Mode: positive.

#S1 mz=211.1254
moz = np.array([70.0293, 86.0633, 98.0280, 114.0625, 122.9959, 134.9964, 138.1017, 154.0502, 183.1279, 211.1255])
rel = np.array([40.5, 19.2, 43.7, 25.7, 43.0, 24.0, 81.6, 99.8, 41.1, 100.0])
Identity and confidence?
Unassigned. RT 5 s.

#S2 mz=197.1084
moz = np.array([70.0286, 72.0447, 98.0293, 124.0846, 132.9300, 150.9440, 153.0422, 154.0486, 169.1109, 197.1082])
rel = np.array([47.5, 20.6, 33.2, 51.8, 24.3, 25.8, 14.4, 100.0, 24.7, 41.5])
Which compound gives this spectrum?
No confident match or formula. RT 12 s.

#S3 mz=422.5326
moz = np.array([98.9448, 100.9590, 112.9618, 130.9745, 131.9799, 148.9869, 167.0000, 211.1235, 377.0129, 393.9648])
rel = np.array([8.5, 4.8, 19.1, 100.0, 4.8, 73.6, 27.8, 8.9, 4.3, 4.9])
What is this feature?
Likely inorganic or metal-containing ion. Confidence 0.80. RT 12 s.

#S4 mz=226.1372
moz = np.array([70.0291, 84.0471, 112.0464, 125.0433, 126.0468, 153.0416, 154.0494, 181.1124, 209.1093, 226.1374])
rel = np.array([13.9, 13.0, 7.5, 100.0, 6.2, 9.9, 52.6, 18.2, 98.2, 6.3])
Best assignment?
Losses from the precursor: NH3 to 209.1093. RT 16 s.

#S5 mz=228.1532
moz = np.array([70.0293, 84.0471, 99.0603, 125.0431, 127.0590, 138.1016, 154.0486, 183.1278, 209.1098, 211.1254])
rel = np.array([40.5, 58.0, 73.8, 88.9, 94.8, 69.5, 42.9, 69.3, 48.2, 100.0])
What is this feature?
Losses from the precursor: NH3 to 211.1254. RT 25 s.

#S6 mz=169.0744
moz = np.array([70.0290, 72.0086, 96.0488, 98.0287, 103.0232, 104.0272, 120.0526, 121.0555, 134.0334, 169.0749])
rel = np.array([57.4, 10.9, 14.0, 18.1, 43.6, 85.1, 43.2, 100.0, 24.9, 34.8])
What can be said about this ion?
Unknown. RT 25 s.

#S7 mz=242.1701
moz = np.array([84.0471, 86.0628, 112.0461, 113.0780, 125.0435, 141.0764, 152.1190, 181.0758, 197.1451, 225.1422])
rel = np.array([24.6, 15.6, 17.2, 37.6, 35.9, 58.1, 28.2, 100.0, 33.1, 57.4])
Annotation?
Losses from the precursor: NH3 to 225.1422. RT 33 s.

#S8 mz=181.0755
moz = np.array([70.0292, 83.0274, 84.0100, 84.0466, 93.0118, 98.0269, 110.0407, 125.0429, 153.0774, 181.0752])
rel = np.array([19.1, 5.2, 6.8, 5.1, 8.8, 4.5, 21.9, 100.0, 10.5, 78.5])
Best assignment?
Unknown. RT 34 s.

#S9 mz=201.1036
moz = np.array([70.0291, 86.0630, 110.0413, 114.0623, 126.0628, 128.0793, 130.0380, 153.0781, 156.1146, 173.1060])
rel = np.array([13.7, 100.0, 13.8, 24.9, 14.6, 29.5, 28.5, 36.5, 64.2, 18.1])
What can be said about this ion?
Fragments with one fitting formula: 70.0291 C3H4NO+. RT 37 s.

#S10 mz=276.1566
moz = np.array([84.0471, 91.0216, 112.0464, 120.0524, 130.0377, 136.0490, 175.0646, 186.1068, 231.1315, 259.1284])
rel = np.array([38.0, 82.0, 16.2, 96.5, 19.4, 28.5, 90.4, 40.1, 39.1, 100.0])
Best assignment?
Losses from the precursor: NH3 to 259.1284. RT 39 s.

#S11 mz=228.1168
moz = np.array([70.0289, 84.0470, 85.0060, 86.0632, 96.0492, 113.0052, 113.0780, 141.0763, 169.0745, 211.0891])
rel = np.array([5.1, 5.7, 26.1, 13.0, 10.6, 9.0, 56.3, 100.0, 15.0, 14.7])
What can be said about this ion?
Losses from the precursor: NH3 to 211.0891. Fragments with one fitting formula: 70.0289 C3H4NO+. RT 43 s.

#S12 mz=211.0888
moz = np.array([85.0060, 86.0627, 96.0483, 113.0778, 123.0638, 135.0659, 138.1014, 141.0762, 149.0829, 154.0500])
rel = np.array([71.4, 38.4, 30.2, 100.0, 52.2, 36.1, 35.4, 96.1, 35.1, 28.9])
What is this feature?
Not annotated. RT 44 s.

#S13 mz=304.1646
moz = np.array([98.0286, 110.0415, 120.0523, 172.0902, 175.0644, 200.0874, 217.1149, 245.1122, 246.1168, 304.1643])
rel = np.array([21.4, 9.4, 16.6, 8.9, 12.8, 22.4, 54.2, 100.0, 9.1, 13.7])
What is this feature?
Likely magnesium adduct ion: MgC14H29O3Cl+. Confidence 0.91. RT 53 s.

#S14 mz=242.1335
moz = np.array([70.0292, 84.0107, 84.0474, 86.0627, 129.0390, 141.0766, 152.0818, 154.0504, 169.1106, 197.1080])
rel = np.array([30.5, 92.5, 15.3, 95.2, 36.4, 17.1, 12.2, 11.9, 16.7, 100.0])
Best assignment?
Fragments with one fitting formula: 152.0818 C7H10N3O+, 141.0766 C5H9N4O+, 70.0292 C3H4NO+. RT 63 s.

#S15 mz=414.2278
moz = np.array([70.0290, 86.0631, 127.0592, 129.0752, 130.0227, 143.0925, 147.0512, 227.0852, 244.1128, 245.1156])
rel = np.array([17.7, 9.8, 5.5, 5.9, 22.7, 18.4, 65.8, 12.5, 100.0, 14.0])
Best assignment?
Likely magnesium adduct ion: MgC18H36N3O4S+. Confidence 0.63. RT 66 s.

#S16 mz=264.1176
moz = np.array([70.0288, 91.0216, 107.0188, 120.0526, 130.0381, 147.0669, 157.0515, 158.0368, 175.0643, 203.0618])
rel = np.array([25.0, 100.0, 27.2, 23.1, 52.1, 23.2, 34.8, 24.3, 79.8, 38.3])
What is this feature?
Fragments with one fitting formula: 70.0288 C3H4NO+. RT 79 s.

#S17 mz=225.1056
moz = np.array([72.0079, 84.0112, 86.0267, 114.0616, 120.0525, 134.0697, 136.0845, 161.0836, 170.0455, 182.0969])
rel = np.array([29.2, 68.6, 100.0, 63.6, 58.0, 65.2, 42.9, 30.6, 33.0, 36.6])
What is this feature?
Not annotated. RT 83 s.

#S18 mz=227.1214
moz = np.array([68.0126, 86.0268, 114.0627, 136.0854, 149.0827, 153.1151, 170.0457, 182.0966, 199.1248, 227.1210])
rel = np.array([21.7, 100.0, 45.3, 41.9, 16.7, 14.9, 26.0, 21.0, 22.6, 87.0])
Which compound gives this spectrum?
Fragments with one fitting formula: 68.0126 C3H2NO+. RT 88 s.

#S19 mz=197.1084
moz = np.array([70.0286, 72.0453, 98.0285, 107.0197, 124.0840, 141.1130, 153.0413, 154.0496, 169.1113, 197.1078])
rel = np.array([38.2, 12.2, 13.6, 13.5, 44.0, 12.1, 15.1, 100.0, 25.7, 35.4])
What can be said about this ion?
Not annotated. RT 92 s.

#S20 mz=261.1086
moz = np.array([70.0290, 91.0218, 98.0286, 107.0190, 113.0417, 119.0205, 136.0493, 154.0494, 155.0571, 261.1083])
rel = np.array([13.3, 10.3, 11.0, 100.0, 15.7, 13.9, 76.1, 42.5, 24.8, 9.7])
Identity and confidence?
Fragments with one fitting formula: 154.0494 C7H8NO3+, 70.0290 C3H4NO+. RT 94 s.

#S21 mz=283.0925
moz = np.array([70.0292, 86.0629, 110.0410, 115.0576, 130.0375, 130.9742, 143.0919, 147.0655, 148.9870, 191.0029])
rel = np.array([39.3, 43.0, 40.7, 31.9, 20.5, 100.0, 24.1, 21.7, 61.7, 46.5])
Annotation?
Fragments with one fitting formula: 147.0655 C6H11O4+, 70.0292 C3H4NO+. RT 95 s.

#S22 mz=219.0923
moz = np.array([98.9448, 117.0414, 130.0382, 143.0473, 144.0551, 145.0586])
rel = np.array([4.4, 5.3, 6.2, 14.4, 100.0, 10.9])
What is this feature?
Likely inorganic or metal-containing ion. This scan alone may not settle the call. Confidence 0.69. RT 101 s.

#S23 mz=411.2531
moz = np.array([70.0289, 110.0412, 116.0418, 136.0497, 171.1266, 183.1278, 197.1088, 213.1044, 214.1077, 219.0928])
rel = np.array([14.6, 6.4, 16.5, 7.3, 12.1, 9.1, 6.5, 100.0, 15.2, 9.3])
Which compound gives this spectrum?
Fragments with one fitting formula: 70.0289 C3H4NO+. RT 106 s.

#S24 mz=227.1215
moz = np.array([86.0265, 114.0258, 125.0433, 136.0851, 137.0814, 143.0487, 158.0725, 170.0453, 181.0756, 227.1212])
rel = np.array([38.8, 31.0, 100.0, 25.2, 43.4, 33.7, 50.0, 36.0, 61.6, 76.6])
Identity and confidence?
No annotation. RT 118 s.

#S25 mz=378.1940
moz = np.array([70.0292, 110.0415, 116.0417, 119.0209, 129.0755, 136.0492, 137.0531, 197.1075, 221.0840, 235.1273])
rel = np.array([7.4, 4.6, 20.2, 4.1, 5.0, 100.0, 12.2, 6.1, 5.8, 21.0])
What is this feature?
Likely magnesium adduct ion: MgC11H31N4O7Na+. Confidence 0.76. RT 118 s.

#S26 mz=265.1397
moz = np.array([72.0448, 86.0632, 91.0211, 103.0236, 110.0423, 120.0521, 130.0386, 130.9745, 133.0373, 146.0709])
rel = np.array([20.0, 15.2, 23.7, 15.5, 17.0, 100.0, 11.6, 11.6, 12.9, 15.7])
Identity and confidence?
Fragments with one fitting formula: 146.0709 C8H8N3+, 72.0448 C3H6NO+. RT 124 s.

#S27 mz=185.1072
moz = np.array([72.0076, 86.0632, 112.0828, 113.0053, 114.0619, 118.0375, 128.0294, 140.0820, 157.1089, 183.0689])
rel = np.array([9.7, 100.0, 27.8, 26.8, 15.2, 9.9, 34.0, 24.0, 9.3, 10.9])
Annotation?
No confident match or formula. RT 128 s.

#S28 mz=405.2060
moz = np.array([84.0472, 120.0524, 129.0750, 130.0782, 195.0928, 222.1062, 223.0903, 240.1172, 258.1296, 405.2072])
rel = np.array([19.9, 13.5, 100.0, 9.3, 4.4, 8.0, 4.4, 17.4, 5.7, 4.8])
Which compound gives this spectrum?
Likely magnesium adduct ion: MgC14H34N2O8Na+. Confidence 0.58. RT 133 s.

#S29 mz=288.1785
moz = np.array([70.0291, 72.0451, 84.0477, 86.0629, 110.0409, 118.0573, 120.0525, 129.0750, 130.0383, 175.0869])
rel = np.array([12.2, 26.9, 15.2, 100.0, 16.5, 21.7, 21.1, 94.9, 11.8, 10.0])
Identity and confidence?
Likely magnesium adduct ion: MgC11H26N3O4+. Confidence 0.55. RT 141 s.

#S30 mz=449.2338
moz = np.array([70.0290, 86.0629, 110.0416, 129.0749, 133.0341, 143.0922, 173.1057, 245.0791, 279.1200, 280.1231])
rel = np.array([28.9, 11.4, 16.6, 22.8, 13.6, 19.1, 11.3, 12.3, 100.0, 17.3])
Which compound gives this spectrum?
Fragments with one fitting formula: 143.0922 C5H11N4O+, 70.0290 C3H4NO+. RT 146 s.

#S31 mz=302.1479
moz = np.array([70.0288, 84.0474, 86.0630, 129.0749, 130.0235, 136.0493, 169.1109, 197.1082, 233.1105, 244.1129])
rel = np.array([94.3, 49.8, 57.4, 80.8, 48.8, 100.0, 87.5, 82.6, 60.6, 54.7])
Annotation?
Fragments with one fitting formula: 70.0288 C3H4NO+. RT 148 s.

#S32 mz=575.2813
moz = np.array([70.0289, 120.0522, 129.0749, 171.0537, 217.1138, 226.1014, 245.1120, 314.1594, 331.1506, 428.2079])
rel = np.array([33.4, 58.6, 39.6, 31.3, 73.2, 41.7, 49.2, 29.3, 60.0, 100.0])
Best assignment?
Fragments with one fitting formula: 70.0289 C3H4NO+. RT 148 s.

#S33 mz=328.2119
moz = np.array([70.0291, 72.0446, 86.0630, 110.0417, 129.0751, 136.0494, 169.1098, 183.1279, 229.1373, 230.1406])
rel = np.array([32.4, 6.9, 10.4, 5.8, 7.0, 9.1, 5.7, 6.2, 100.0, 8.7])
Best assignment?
Fragments with one fitting formula: 72.0446 C3H6NO+, 70.0291 C3H4NO+. RT 149 s.

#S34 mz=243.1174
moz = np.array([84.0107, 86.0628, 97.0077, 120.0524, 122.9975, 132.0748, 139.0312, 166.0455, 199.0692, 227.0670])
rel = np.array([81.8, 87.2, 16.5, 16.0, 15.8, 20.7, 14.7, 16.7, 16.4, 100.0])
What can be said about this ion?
Unknown. RT 149 s.

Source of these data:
Organism or sample type: Staphylococcus sp.
Acquired on: impact HD
Sample: setting: human skin isolate; extract: SPE HLB, 100% MeOH elution; material: culture extract of skin isolate; medium: TSB
Title: Human Skin Microbiome Isolates
